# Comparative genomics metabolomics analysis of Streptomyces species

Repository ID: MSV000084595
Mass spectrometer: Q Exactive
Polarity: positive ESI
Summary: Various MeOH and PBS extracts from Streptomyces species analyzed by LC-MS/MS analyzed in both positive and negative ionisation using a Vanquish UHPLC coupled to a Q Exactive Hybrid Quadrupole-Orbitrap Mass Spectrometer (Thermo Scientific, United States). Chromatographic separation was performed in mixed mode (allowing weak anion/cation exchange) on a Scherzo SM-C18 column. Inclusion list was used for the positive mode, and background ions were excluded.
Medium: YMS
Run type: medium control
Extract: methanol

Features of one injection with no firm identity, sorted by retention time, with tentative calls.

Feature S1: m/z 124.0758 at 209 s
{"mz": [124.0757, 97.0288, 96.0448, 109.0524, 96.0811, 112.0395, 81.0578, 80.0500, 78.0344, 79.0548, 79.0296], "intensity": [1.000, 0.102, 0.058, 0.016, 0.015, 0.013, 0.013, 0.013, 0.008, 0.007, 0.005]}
Composition C7H10NO+; not identified further.

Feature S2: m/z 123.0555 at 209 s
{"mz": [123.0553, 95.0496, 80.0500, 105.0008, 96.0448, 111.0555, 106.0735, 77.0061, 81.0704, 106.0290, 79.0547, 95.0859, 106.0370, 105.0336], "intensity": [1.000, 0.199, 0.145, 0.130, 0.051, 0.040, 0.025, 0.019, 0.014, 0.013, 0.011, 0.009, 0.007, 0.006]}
Likely Nicotinamide, NC(=O)c1cccnc1 (C6H6N2O, [M+H]+).

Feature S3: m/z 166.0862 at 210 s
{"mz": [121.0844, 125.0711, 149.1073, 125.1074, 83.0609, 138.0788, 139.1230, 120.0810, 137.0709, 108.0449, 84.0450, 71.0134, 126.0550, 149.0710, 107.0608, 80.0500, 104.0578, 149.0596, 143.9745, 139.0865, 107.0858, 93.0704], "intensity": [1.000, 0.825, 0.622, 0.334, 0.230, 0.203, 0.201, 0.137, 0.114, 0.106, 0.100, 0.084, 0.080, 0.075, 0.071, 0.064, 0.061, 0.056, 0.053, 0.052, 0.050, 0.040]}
Likely formula C9H11NO2 ([M+H]+, ion C9H12NO2+). Much of the strong signal is not assigned to this ion.

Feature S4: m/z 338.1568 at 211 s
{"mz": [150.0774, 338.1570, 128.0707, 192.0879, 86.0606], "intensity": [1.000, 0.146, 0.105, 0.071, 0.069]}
Likely formula C13H19N7O4 ([M+H]+, ion C13H20N7O4+). Likely class: Purine nucleosides.
Annotated peaks: 86.0606: C4H8NO+ | 128.0707: C6H10NO2+ | 150.0774: C6H8N5+ | 192.0879: C8H10N5O+ | 338.1570: C13H20N7O4+ (precursor)

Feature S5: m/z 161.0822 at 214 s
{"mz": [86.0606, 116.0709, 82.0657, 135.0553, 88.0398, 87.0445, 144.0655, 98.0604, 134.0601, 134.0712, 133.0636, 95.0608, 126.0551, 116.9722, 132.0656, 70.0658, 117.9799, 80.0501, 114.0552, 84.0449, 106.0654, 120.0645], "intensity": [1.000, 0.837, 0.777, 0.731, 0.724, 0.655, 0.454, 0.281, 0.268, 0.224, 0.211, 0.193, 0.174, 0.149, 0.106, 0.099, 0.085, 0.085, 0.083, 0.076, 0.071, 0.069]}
Tentative composition C8H9N4+. The call may need more than this one scan. Much of the strong signal is not assigned to this ion.

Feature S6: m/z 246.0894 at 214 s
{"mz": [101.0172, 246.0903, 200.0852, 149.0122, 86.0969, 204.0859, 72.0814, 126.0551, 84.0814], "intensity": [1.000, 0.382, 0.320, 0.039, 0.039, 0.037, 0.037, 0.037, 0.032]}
Likely formula C9H15N3O3S ([M+H]+, ion C9H16N3O3S+). Likely class: Carboxylic acids and derivatives.
Annotated peaks: 101.0172: C3H5N2S+ | 200.0852: C8H14N3OS+ loss of CH2O2 | 246.0903: C9H16N3O3S+ (precursor)
Possible structures for C9H15N3O3S [M+H]+ (probability): 21% CC(C)C(NC(=O)C1CSC(N)=N1)C(=O)O (in silico) | 79% something else

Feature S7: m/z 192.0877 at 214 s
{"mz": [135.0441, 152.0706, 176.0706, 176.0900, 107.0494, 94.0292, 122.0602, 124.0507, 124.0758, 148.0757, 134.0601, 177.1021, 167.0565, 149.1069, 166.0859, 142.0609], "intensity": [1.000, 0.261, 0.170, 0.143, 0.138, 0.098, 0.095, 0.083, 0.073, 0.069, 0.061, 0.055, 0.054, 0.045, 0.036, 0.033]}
Tentative composition C8H10N5O+. A better scan would help confirm this.

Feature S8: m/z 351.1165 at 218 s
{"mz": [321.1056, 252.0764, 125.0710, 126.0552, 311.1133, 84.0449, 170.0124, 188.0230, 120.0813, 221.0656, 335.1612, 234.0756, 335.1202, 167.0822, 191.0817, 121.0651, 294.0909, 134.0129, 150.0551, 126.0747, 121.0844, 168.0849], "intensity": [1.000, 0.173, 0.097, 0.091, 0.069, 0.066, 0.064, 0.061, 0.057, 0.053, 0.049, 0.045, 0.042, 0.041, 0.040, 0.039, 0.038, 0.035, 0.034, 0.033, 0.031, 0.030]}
Losses from the precursor: CH2O to 321.1056. Low-mass fragments fit 126.0552 C6H8NO2+, 125.0710 C6H9N2O+, 120.0813 C8H10N+, 84.0449 C4H6NO+. Formula: undetermined. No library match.
